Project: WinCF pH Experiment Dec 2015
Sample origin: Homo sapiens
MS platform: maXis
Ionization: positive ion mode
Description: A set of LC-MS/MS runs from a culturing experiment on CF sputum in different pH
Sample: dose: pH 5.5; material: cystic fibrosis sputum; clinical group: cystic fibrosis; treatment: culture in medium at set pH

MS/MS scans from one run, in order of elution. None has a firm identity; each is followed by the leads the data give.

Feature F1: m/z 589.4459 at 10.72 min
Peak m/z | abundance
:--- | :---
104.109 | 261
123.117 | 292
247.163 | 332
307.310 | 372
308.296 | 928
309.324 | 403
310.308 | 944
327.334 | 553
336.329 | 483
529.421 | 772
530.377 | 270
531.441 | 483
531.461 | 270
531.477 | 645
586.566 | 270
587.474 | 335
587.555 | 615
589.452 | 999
Low-mass fragments fit 123.117 C9H15+.

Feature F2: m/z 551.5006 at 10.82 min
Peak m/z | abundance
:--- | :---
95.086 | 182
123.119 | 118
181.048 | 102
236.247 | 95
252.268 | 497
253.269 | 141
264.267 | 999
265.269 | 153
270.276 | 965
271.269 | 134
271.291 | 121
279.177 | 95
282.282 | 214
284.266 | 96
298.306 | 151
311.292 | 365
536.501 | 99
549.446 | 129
Best ion formula, uncertain: C35H67O4+. Much of the strong signal is not assigned to this ion.

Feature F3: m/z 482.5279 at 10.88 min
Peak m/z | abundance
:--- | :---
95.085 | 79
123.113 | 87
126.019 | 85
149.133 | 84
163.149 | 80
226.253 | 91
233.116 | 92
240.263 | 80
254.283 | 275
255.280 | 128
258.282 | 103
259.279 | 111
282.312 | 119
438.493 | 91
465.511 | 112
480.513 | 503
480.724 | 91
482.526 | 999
Best ion formula, uncertain: C32H68NO+. This scan alone may not settle the call.

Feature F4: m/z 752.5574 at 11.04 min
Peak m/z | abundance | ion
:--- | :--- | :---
164.008 | 999 | 
184.073 | 456 | 
185.077 | 228 | 
203.173 | 164 | 
307.293 | 313 | 
339.291 | 221 | C24H37N+•
361.271 | 877 | C23H37O3+
362.278 | 387 | C23H38O3+•
392.292 | 245 | 
466.527 | 265 | 
607.556 | 145 | 
613.558 | 257 | 
707.496 | 309 | C41H72O7P+
708.498 | 194 | C40H71NO7P+
709.514 | 149 | C41H74O7P+
750.541 | 240 | 
752.554 | 164 | C43H79NO7P+ precursor
752.566 | 257 | 
Best ion formula, uncertain: C43H79NO7P+. (p = 0.74)

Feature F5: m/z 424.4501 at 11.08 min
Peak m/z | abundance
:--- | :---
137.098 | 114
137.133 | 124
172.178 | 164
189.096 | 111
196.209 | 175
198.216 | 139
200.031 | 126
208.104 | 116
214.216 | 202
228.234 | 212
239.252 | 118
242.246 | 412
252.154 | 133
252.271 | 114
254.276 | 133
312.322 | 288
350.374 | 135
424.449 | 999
Best ion formula, uncertain: C28H58NO+. This scan alone may not settle the call.

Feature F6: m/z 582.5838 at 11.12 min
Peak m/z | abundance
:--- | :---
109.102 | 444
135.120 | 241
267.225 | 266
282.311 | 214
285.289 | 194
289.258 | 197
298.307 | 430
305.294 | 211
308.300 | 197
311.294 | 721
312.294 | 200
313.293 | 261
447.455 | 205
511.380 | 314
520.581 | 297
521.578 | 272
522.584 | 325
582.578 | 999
Unassigned.

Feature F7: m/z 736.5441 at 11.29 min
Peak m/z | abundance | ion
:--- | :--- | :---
117.092 | 74 | 
120.964 | 81 | 
144.117 | 65 | 
145.999 | 69 | C4H5NO3P+
184.073 | 999 | 
283.258 | 68 | 
298.102 | 62 | C10H21NO7P+
341.313 | 70 | 
466.543 | 83 | 
552.510 | 74 | C38H66NO+
560.512 | 63 | C33H71NO3P+
607.394 | 93 | C31H60O9P+
663.458 | 65 | C35H68O9P+
673.528 | 86 | 
673.591 | 73 | 
675.398 | 63 | 
733.566 | 169 | 
734.573 | 257 | 
Probably PS O-33:0, C39H78NO9P, as [M+H]+. (p = 0.74)

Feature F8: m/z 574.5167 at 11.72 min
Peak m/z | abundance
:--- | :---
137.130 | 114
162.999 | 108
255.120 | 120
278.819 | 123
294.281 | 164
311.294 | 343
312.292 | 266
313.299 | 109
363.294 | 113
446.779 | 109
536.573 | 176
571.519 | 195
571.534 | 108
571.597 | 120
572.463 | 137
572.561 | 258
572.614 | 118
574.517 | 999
The ion is C35H69NNaO3+. This ion alone may not settle the call.
